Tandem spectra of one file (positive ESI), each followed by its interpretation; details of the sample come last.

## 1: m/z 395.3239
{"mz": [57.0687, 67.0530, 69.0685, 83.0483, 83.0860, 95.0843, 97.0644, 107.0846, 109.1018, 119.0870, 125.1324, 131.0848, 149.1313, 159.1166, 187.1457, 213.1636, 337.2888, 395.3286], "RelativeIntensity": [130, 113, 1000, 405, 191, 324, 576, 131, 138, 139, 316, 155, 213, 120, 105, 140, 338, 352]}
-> Low-mass fragments fit 159.1166 C12H15+, 131.0848 C10H11+, 125.1324 C9H17+, 109.1018 C8H13+, 107.0846 C8H11+, 83.0860 C6H11+, 57.0687 C4H9+. RT = 10.4 min

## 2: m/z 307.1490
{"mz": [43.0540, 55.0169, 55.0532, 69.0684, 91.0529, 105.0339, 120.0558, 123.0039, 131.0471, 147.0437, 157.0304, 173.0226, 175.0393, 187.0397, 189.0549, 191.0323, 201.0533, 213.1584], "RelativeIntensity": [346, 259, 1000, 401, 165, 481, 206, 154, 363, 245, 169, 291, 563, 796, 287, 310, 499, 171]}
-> Low-mass fragments fit 55.0532 C4H7+, 55.0169 C3H3O+, 43.0540 C3H7+. RT = 10.4 min

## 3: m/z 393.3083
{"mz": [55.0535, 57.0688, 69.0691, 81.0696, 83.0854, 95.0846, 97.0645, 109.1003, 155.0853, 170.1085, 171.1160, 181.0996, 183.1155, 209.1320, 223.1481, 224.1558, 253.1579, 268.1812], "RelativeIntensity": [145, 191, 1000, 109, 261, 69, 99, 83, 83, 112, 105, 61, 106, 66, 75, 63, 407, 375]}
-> Low-mass fragments fit 171.1160 C13H15+, 155.0853 C12H11+, 109.1003 C8H13+, 83.0854 C6H11+, 81.0696 C6H9+, 69.0691 C5H9+, 57.0688 C4H9+, 55.0535 C4H7+. Formula candidates: C23H41N2O3+ (67% of fragment height). RT = 10.4 min

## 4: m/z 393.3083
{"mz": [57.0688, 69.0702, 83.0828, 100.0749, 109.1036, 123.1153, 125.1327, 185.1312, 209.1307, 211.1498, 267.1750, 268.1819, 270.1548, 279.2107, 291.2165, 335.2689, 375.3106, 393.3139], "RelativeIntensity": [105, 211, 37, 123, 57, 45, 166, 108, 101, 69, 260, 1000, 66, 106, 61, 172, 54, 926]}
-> Low-mass fragments fit 125.1327 C9H17+, 69.0702 C5H9+, 57.0688 C4H9+. Formula candidates: C23H41N2O3+ (42% of fragment height). RT = 10.4 min

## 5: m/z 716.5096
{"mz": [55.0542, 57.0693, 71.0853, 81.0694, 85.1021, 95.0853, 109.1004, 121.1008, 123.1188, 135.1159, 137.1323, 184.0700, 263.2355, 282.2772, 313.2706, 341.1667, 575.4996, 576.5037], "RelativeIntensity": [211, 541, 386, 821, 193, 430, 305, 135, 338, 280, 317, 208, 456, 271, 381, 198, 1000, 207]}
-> Low-mass fragments fit 137.1323 C10H17+, 135.1159 C10H15+, 121.1008 C9H13+, 109.1004 C8H13+, 95.0853 C7H11+, 81.0694 C6H9+, 71.0853 C5H11+, 57.0693 C4H9+, 55.0542 C4H7+. RT = 10.4 min

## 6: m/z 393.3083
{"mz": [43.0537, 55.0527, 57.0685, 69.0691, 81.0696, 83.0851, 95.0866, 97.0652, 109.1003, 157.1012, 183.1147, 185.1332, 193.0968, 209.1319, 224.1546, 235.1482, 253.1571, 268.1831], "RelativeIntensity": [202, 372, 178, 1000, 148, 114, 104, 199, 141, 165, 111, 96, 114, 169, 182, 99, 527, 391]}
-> Low-mass fragments fit 157.1012 C12H13+, 109.1003 C8H13+, 97.0652 C6H9O+, 83.0851 C6H11+, 81.0696 C6H9+, 69.0691 C5H9+, 43.0537 C3H7+. Formula candidates: C23H41N2O3+ (54% of fragment height). RT = 10.4 min

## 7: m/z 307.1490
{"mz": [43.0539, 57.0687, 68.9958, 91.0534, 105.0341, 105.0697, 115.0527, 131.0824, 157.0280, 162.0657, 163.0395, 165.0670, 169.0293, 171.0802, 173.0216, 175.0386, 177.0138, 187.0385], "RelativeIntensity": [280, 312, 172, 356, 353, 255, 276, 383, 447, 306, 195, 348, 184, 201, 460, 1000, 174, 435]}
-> Low-mass fragments fit 105.0697 C8H9+, 91.0534 C7H7+, 43.0539 C3H7+. RT = 10.5 min

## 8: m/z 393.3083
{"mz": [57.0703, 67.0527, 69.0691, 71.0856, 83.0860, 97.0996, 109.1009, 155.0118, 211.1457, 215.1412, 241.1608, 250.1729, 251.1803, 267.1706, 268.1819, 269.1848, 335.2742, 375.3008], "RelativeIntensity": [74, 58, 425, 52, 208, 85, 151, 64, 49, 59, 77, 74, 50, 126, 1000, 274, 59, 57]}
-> Formula candidates: C23H41N2O3+ (56% of fragment height). The first would be C23H40N2O3 as [M+H]+. Assuming C23H41N2O3+: peaks explained: 375.3008 C23H39N2O2+, 267.1706 C14H23N2O3+, 109.1009 C8H13+, 83.0860 C6H11+, 71.0856 C5H11+, 69.0691 C5H9+, 57.0703 C4H9+. RT = 10.4 min

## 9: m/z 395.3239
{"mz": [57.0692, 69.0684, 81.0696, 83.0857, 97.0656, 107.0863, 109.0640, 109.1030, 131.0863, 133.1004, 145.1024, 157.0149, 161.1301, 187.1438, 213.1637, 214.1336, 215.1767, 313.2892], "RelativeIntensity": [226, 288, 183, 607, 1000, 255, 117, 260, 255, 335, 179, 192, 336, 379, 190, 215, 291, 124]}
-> Low-mass fragments fit 133.1004 C10H13+, 131.0863 C10H11+, 107.0863 C8H11+, 97.0656 C6H9O+, 83.0857 C6H11+, 81.0696 C6H9+, 57.0692 C4H9+. Formula candidates: C23H43N2O3+ (71% of fragment height). RT = 10.5 min

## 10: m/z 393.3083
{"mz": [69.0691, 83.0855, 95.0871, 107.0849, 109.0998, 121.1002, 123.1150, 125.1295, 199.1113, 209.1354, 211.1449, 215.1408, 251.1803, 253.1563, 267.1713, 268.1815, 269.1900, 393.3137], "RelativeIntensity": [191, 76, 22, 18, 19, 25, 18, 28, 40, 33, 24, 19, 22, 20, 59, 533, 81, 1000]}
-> Low-mass fragments fit 83.0855 C6H11+, 69.0691 C5H9+. Formula candidates: C23H41N2O3+ (44% of fragment height). RT = 10.4 min

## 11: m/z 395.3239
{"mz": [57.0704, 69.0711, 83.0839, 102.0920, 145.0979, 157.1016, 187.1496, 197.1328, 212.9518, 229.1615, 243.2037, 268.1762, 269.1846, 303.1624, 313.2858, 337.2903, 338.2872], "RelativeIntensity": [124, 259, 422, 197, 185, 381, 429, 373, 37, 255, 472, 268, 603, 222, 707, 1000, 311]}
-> Low-mass fragments fit 157.1016 C12H13+, 102.0920 C5H12NO+, 57.0704 C4H9+. RT = 10.5 min

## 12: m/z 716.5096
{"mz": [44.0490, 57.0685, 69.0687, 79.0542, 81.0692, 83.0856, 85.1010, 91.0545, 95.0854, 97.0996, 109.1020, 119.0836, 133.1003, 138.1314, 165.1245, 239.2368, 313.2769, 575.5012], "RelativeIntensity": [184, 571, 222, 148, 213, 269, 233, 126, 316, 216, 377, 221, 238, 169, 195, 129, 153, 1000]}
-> Low-mass fragments fit 133.1003 C10H13+, 109.1020 C8H13+, 95.0854 C7H11+, 91.0545 C7H7+, 85.1010 C6H13+, 83.0856 C6H11+, 81.0692 C6H9+, 79.0542 C6H7+, 69.0687 C5H9+, 44.0490 C2H6N+. RT = 10.4 min

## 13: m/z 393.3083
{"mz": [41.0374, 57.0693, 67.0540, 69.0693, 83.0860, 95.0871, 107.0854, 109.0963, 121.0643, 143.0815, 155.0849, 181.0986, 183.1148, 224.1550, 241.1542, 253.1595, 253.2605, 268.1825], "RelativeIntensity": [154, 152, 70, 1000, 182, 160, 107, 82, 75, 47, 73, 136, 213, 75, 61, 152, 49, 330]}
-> Low-mass fragments fit 155.0849 C12H11+, 107.0854 C8H11+, 83.0860 C6H11+, 69.0693 C5H9+, 67.0540 C5H7+, 57.0693 C4H9+, 41.0374 C3H5+. Formula candidates: C23H41N2O3+ (53% of fragment height). RT = 10.4 min

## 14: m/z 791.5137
{"mz": [83.0859, 113.0226, 157.0098, 211.0596, 279.1879, 329.2458, 405.1830, 459.2699, 491.2959, 511.2840, 512.2914, 523.1199, 535.2881, 615.4956, 616.4905, 657.5184, 787.6780, 791.5247], "RelativeIntensity": [37, 28, 57, 27, 60, 27, 25, 36, 23, 108, 60, 33, 181, 75, 19, 36, 29, 1000], "assignment": ["C6H11+", "C5H5O3+", "C4H6NaO5+", "C10H11O5+", "", "", "", "", "", "", "", "", "", "", "", "", "", "precursor"]}
-> Ion formula probably C43H77NaO9P+. This ion alone may not settle the call. Confidence 0.52. RT = 10.5 min

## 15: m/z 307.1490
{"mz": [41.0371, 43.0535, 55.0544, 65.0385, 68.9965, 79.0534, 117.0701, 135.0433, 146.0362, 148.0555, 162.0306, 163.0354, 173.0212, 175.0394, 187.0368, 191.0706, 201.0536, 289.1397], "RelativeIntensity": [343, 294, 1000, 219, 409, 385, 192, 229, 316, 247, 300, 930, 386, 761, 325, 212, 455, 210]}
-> Precursor loses H2O to 289.1397. Low-mass fragments fit 117.0701 C9H9+, 79.0534 C6H7+, 65.0385 C5H5+, 55.0544 C4H7+, 43.0535 C3H7+. RT = 10.4 min

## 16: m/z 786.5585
{"mz": [86.0972, 151.1464, 239.2353, 261.1369, 263.2370, 263.8585, 313.2724, 314.2706, 331.2867, 337.1509, 337.2728, 415.2703, 489.3050, 489.3543, 575.5004, 576.5021, 670.4054, 740.4329], "RelativeIntensity": [48, 37, 78, 55, 90, 45, 1000, 96, 130, 35, 660, 58, 130, 81, 386, 144, 42, 42], "assignment": ["C5H12N+", "", "C16H31O+", "", "C18H31O+", "", "C19H37O3+", "C18H36NO3+", "C22H37NO+•", "", "C21H37O3+", "", "", "C30H49O5+", "C37H67O4+", "", "", ""]}
-> Ion formula probably C43H81NO9P+. This scan alone may not settle the call. Confidence 0.72. RT = 10.5 min.
Structure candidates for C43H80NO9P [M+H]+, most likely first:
  CCCCCC=CCC=CCCCCCCCC(=O)OC(COC(=O)CCCCCCCCCCCCCCC)COP(=O)(O)OCCNC(=O)CCC 11%
  not listed 89%

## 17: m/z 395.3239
{"mz": [57.0704, 69.0698, 83.0494, 83.0854, 97.0650, 119.0848, 123.1151, 133.1001, 171.1156, 177.1266, 187.1490, 201.1613, 213.1629, 269.1902, 271.2039, 311.2782, 337.2893, 395.3250], "RelativeIntensity": [919, 930, 1000, 615, 331, 524, 412, 310, 293, 523, 361, 314, 980, 280, 519, 320, 748, 773], "assignment": ["C4H9+", "C5H9+", "C5H7O+", "C6H11+", "C6H9O+", "C9H11+", "", "C10H13+", "C13H15+", "C12H17O+", "C14H19+", "", "C16H21+", "", "", "", "", "precursor"]}
-> Ion formula probably C23H43N2O3+. This scan alone may not settle the call. Confidence 0.81. RT = 10.4 min

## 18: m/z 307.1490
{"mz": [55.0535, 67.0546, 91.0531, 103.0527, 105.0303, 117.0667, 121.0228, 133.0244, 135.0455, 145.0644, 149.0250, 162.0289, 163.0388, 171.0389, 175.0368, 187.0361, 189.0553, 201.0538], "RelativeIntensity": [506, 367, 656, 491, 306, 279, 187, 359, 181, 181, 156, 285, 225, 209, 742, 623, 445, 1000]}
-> Low-mass fragments fit 67.0546 C5H7+, 55.0535 C4H7+. RT = 10.5 min

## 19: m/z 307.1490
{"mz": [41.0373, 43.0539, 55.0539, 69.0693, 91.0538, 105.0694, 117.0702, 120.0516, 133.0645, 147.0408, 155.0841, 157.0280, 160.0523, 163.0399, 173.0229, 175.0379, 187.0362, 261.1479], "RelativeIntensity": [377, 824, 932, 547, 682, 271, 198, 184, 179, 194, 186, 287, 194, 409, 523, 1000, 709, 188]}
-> Low-mass fragments fit 117.0702 C9H9+, 105.0694 C8H9+, 91.0538 C7H7+, 69.0693 C5H9+, 55.0539 C4H7+, 43.0539 C3H7+. RT = 10.4 min

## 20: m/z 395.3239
{"mz": [41.0381, 55.0546, 57.0698, 67.0543, 69.0693, 81.0698, 83.0486, 83.0847, 91.0531, 93.0692, 97.0647, 105.0694, 107.0844, 109.1000, 119.0847, 121.1023, 131.0834, 145.1021], "RelativeIntensity": [208, 106, 127, 172, 1000, 119, 527, 163, 60, 76, 500, 113, 71, 139, 197, 55, 62, 71], "assignment": ["C3H5+", "C4H7+", "C4H9+", "C5H7+", "C5H9+", "C6H9+", "C5H7O+", "C6H11+", "C7H7+", "C7H9+", "C6H9O+", "C8H9+", "C8H11+", "C8H13+", "C9H11+", "", "", ""]}
-> Ion formula probably C23H43N2O3+. This scan alone may not settle the call. Confidence 0.70. RT = 10.4 min

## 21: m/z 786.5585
{"mz": [57.0706, 69.0682, 81.0697, 85.0997, 109.1000, 147.1158, 151.1463, 239.2402, 245.2237, 257.2448, 277.2533, 313.2715, 314.2934, 337.2725, 338.2812, 385.2387, 489.3371, 575.5042], "RelativeIntensity": [73, 82, 188, 130, 263, 308, 66, 65, 168, 93, 99, 1000, 94, 742, 65, 55, 98, 314], "assignment": ["C4H9+", "", "C6H9+", "", "C8H13+", "C11H15+", "", "", "", "", "C19H33O+", "C19H37O3+", "", "C21H37O3+", "C17H41NO3P+", "C24H33O4+", "", "C37H67O4+"]}
-> Ion formula probably C43H81NO9P+. This scan alone may not settle the call. Confidence 0.72. RT = 10.5 min

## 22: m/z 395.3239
{"mz": [43.0537, 55.0543, 57.0693, 58.0645, 69.0696, 79.0533, 81.0699, 83.0501, 83.0848, 95.0838, 97.0649, 97.1018, 105.0698, 107.0847, 119.0855, 133.1017, 159.1186, 175.1108], "RelativeIntensity": [116, 242, 177, 102, 1000, 127, 156, 332, 168, 114, 514, 134, 127, 124, 216, 152, 113, 137], "assignment": ["C3H7+", "C4H7+", "C4H9+", "C3H8N+", "C5H9+", "C6H7+", "C6H9+", "", "C6H11+", "", "C6H9O+", "C7H13+", "C8H9+", "C8H11+", "C9H11+", "C10H13+", "", "C12H15O+"]}
-> Ion formula probably C23H43N2O3+. This scan alone may not settle the call. Confidence 0.80. RT = 10.4 min

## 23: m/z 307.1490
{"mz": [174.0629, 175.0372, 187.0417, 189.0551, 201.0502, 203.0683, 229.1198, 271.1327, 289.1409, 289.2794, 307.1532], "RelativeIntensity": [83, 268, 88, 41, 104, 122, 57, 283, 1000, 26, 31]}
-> Unknown. RT = 10.5 min

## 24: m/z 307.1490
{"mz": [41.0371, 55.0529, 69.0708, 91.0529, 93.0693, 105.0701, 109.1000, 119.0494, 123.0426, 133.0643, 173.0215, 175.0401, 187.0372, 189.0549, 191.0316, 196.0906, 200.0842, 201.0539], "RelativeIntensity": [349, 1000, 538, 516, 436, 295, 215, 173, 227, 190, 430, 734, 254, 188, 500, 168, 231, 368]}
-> Ion formula probably C15H24NaO5+. This spectrum alone may not be enough to confirm it. RT = 10.4 min

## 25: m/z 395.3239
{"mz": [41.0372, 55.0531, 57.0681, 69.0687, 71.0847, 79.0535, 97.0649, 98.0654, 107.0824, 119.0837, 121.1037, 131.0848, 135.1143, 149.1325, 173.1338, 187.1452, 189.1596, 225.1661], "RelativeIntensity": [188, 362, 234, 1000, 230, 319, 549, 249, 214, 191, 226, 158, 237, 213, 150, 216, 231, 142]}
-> Ion formula probably C23H43N2O3+. This scan alone may not settle the call. RT = 10.5 min

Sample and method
Species: Penicillium atrosanguineum
MS platform: 6545 Q-TOF LC/MS
Study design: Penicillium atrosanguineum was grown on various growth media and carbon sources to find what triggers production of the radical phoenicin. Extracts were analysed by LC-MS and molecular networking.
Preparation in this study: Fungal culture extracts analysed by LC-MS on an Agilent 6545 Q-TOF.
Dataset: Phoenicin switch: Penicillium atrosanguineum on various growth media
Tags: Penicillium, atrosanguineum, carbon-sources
